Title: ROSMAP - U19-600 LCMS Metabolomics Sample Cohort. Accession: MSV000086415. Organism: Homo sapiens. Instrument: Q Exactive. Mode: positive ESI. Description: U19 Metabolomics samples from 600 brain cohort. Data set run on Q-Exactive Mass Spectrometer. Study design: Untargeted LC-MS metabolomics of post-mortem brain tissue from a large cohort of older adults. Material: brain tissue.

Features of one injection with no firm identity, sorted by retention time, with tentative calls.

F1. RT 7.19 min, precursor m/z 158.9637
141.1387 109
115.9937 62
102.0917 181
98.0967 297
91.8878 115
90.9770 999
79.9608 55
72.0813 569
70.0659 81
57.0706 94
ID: Likely inorganic or metal-containing ion. A better scan would help confirm this. Confidence 0.78.

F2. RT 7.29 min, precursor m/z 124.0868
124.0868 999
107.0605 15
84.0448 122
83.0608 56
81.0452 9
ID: Ion formula C6H10N3+; adduct and structure open.

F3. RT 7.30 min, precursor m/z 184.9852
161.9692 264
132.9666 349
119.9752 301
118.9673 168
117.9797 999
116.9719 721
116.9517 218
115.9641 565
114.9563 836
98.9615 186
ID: Likely inorganic or metal-containing ion. A better scan would help confirm this. Confidence 0.78.

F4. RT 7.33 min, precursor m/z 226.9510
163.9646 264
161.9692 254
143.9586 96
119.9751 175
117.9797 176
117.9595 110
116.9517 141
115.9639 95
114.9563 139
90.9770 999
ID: Likely inorganic or metal-containing ion. Confidence 0.80.

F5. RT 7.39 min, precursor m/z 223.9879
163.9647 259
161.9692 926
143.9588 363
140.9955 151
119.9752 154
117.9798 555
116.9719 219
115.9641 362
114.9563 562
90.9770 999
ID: Likely inorganic or metal-containing ion. Confidence 0.80.

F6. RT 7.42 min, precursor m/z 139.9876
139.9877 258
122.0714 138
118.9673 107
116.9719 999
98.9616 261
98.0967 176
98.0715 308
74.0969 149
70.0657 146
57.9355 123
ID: Likely inorganic or metal-containing ion. A better scan would help confirm this. Confidence 0.78.

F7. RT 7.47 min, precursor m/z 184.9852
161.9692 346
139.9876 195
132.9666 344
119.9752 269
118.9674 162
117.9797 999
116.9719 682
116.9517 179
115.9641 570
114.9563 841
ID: Likely inorganic or metal-containing ion. A better scan would help confirm this. Confidence 0.78.

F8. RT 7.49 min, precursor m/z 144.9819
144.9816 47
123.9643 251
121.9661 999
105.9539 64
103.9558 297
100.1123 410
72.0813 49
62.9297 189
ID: Likely inorganic or metal-containing ion. Confidence 0.80.

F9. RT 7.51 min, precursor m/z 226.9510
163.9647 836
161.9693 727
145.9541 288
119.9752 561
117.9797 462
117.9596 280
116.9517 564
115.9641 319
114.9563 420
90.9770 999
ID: Likely inorganic or metal-containing ion. Confidence 0.80.

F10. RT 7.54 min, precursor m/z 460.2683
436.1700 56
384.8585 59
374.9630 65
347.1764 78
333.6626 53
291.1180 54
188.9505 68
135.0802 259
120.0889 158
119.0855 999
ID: Tentative composition C26H38NO6+. A better scan would help confirm this. Confidence 0.70.
Peak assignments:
- 119.0855 = C9H11+
- 135.0802 = C9H11O+

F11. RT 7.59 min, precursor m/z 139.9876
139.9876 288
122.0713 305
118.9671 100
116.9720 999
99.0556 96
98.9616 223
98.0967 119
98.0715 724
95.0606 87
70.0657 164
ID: Likely inorganic or metal-containing ion. A better scan would help confirm this. Confidence 0.78.

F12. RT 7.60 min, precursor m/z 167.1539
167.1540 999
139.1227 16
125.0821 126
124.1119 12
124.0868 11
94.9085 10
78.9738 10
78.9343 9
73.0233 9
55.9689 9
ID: Tentative composition C10H19N2+. A better scan would help confirm this.

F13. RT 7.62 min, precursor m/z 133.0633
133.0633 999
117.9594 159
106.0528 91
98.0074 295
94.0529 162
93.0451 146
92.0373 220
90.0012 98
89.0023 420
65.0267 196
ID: Losses from the precursor: HCN to 106.0528. Fragments with one fitting formula: 93.0451 C5H5N2+.

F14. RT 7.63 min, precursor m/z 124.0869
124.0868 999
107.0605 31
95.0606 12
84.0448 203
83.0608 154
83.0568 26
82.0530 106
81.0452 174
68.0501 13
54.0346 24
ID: Ion formula C6H10N3+; adduct and structure open. Confidence 0.98.
Peak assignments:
- 54.0346 = C3H4N+ (loss of C3H6N2)
- 68.0501 = C4H6N+ (loss of C2H4N2)
- 81.0452 = C4H5N2+ (loss of C2H5N)
- 83.0608 = C4H7N2+ (loss of C2H3N)
- 95.0606 = C5H7N2+ (loss of CH3N)
- 107.0605 = C6H7N2+ (loss of NH3)
- 124.0868 = C6H10N3+ (precursor)

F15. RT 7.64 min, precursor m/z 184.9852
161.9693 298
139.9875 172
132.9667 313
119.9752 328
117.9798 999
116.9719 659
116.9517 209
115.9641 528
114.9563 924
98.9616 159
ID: Likely inorganic or metal-containing ion. A better scan would help confirm this. Confidence 0.78.

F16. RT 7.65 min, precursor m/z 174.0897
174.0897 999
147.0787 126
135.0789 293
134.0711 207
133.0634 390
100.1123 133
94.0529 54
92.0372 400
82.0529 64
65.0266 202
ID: Losses from the precursor: HCN to 147.0787. Fragments with one fitting formula: 134.0711 C7H8N3+.

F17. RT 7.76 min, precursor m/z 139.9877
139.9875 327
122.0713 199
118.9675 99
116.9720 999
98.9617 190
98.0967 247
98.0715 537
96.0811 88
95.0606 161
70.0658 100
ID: Likely inorganic or metal-containing ion. A better scan would help confirm this. Confidence 0.78.

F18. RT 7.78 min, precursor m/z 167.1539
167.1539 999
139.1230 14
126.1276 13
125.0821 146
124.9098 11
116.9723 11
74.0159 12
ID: Tentative composition C10H19N2+. A better scan would help confirm this.

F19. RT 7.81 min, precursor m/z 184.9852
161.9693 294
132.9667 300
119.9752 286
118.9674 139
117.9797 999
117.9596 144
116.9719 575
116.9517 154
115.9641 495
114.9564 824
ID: Likely inorganic or metal-containing ion. Confidence 0.80.

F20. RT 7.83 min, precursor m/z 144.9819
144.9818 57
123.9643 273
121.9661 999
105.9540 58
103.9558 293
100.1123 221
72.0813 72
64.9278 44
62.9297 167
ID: Likely inorganic or metal-containing ion. Confidence 0.80.

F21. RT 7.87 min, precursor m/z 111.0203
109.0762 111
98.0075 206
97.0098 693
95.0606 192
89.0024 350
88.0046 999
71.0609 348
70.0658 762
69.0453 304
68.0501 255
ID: Not annotated.

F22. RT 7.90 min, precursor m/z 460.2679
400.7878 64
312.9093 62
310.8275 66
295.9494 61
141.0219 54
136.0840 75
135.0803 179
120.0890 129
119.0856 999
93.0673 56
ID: Tentative composition C26H38NO6+. A better scan would help confirm this. Confidence 0.89.
Peak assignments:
- 119.0856 = C9H11+
- 135.0803 = C9H11O+

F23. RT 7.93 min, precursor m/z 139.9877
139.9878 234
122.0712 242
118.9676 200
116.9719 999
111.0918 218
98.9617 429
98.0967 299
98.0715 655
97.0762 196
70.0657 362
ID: Likely inorganic or metal-containing ion. A better scan would help confirm this. Confidence 0.78.

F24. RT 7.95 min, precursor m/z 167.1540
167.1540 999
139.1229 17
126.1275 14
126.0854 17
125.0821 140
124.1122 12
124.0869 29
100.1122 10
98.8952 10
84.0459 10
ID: Tentative composition C10H19N2+. A better scan would help confirm this.

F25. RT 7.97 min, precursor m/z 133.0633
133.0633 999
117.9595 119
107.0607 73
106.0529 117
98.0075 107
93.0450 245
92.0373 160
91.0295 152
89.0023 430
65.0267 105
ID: Losses from the precursor: HCN to 106.0529. Fragments with one fitting formula: 93.0450 C5H5N2+, 91.0295 C5H3N2+.

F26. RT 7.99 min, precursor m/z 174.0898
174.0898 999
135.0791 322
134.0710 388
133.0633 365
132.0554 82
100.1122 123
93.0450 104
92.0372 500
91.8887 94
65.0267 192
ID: Fragments with one fitting formula: 134.0710 C7H8N3+, 132.0554 C7H6N3+.

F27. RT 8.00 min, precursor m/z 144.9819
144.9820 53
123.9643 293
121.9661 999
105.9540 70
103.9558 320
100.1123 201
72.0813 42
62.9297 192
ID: Likely inorganic or metal-containing ion. Confidence 0.80.

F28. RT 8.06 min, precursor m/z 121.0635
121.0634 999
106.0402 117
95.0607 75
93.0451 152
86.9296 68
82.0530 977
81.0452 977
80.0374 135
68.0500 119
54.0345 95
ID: Fragments with one fitting formula: 106.0402 C5H4N3+, 93.0451 C5H5N2+, 81.0452 C4H5N2+.

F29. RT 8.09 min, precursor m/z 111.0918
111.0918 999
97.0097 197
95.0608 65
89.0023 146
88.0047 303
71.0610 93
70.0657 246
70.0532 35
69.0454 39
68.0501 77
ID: Ion formula C6H11N2+; adduct and structure open.

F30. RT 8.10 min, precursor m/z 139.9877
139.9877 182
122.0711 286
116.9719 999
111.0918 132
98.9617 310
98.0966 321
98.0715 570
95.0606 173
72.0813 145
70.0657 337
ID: Likely inorganic or metal-containing ion. A better scan would help confirm this. Confidence 0.78.
